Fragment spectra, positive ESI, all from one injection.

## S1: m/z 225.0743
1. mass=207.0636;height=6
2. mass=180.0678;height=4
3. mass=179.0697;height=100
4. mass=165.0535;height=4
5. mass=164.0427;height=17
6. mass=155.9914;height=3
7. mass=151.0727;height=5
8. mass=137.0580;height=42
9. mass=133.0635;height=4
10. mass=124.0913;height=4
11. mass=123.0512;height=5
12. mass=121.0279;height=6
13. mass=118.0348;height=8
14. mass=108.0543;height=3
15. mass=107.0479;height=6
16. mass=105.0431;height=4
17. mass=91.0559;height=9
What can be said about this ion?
C11H13O5+; most likely C11H12O5 as [M+H]+. No structure assigned. Confidence 0.89. Retention time: 2.0 min.
Peak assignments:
m/z 207.0636 C11H11O4+ (H2O lost)
m/z 179.0697 C10H11O3+ (CH2O2 lost)
m/z 137.0580 C8H9O2+ (C3H4O3 lost)
m/z 121.0279 C7H5O2+
m/z 107.0479 C7H7O+
m/z 91.0559 C7H7+

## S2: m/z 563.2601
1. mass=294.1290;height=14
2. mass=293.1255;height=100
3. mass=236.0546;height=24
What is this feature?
Best ion formula, uncertain: C32H36N4NaO4+. Confidence 0.52. Retention time: 2.3 min.

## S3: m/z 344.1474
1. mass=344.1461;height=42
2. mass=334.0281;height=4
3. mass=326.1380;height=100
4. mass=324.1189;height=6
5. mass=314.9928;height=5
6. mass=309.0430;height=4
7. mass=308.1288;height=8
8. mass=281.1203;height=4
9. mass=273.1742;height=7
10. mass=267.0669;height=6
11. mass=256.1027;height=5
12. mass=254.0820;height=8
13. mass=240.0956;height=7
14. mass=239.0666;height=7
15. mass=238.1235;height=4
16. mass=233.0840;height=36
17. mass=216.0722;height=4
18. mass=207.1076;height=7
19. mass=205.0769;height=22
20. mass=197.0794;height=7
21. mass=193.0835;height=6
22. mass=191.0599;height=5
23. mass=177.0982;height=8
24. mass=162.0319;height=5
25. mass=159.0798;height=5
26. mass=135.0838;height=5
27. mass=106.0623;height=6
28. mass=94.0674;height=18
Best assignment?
C19H22NO5+; most likely C19H21NO5 as [M+H]+. No structure assigned. This scan alone may not settle the call. Confidence 0.77. Retention time: 2.5 min.
Peak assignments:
m/z 344.1461 precursor
m/z 326.1380 C19H20NO4+ (H2O lost)
m/z 308.1288 C19H18NO3+ (2 H2O lost)
m/z 281.1203 C18H17O3+ (CH5NO2 lost)
m/z 267.0669 C16H11O4+ (C3H11NO lost)
m/z 254.0820 C15H12NO3+ (C4H10O2 lost)
m/z 238.1235 C16H16NO+
m/z 197.0794 C10H13O4+
m/z 159.0798 C11H11O+
Candidates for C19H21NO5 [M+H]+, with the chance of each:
n-feruloyl-3-methoxytyramine, COc1cc(C=CC(=O)NCCc2ccc(O)c(OC)c2)ccc1O (10%)
N-trans-Sinapoyltyramine, COc1cc(C=CC(=O)NCCc2ccc(O)cc2)cc(OC)c1O (6%)
COc1cc(C=CC(=O)NCC(OC)c2ccc(O)cc2)ccc1O (3%)
none of these (81%)

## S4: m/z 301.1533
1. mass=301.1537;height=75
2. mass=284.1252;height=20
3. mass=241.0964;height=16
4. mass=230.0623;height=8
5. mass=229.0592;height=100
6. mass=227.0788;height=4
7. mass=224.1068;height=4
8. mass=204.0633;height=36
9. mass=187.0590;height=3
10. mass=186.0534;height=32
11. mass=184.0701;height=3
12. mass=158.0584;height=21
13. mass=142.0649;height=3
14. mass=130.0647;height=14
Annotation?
Best ion formula, uncertain: C17H21N2O3+. Confidence 0.78. Retention time: 2.5 min.
Peak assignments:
m/z 301.1537 precursor
m/z 284.1252 C17H18NO3+ (NH3 lost)
m/z 241.0964 C14H13N2O2+ (C3H8O lost)
m/z 229.0592 C12H9N2O3+ (C5H12 lost)
m/z 204.0633 C11H10NO3+ (C6H11N lost)
m/z 186.0534 C11H8NO2+
m/z 158.0584 C10H8NO+
m/z 130.0647 C9H8N+

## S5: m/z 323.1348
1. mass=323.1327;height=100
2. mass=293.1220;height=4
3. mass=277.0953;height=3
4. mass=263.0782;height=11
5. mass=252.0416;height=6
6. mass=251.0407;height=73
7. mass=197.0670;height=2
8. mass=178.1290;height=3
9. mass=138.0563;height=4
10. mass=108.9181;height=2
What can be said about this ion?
Best ion formula, uncertain: C17H20N2NaO3+. This ion alone may not settle the call. Confidence 0.76. Retention time: 2.5 min.
Peak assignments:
m/z 277.0953 C15H14N2NaO2+ (C2H6O lost)
m/z 263.0782 C14H12N2NaO2+ (C3H8O lost)
m/z 251.0407 C12H8N2NaO3+ (C5H12 lost)
m/z 138.0563 C7H8NO2+

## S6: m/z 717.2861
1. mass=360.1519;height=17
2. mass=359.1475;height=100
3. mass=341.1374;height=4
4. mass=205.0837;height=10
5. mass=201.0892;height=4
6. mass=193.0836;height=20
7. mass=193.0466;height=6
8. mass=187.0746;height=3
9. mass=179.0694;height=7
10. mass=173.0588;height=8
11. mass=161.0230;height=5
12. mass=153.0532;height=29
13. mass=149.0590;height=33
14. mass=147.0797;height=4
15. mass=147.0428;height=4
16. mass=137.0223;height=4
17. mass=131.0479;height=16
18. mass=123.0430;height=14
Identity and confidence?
Best ion formula, uncertain: C40H45O12+. This scan alone may not settle the call. Confidence 0.80. Retention time: 2.7 min.
Peak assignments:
m/z 359.1475 C20H23O6+
m/z 341.1374 C20H21O5+
m/z 205.0837 C12H13O3+
m/z 201.0892 C13H13O2+
m/z 179.0694 C10H11O3+
m/z 173.0588 C11H9O2+
m/z 161.0230 C9H5O3+
m/z 153.0532 C8H9O3+
m/z 149.0590 C9H9O2+
m/z 131.0479 C9H7O+
m/z 123.0430 C7H7O2+

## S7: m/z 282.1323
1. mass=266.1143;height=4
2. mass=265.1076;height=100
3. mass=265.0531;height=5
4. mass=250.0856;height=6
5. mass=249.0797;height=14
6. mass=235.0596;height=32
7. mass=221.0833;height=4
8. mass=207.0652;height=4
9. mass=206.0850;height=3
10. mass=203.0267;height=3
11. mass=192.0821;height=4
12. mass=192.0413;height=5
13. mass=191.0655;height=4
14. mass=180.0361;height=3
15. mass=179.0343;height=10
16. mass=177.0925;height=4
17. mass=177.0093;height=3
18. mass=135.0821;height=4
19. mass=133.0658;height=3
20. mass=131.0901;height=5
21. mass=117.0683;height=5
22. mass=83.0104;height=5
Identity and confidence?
Tentatively 4,7,8-trimethoxy-3,5-dimethylchromen-2-one, COc1cc(C)c2c(OC)c(C)c(=O)oc2c1OC or a related isomer (C14H16O5, [M+NH4]+). Confidence 0.59. Retention time: 3.2 min.
Peak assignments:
m/z 265.1076 C14H17O5+ (NH3 lost)
m/z 221.0833 C12H13O4+ (C2H7NO lost)
m/z 207.0652 C11H11O4+ (C3H9NO lost)
m/z 179.0343 C9H7O4+
m/z 135.0821 C9H11O+
m/z 117.0683 C9H9+
Candidates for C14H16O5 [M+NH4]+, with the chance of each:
4,7,8-trimethoxy-3,5-dimethylchromen-2-one, COc1cc(C)c2c(OC)c(C)c(=O)oc2c1OC (47%)
none of these (53%)

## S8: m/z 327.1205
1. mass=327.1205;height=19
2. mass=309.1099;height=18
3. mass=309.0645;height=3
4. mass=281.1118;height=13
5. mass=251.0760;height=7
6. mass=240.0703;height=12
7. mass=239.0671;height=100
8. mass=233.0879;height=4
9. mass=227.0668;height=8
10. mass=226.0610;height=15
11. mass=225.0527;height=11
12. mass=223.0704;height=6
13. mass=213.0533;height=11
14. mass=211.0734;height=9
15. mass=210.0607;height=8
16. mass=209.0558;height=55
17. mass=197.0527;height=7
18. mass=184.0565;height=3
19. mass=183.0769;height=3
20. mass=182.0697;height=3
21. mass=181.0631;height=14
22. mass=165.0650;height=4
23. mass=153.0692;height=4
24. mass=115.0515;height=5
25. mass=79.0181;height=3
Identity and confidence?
Best ion formula, uncertain: C19H19O5+. This scan alone may not settle the call. Much of the strong signal is not assigned to this ion. Retention time: 3.3 min.

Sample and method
Acquired on: Maxis II HD Bruker q-TOF
Preparation in this study: Pooled pure compounds per plate column, analysed by LC-ESI-MS/MS on a Maxis II HD Bruker q-TOF in positive mode with one LC method.
Run type: standard
Material: 2-(2-acetyl-3-hydroxy-5-methoxyphenyl)acetic acid
Study: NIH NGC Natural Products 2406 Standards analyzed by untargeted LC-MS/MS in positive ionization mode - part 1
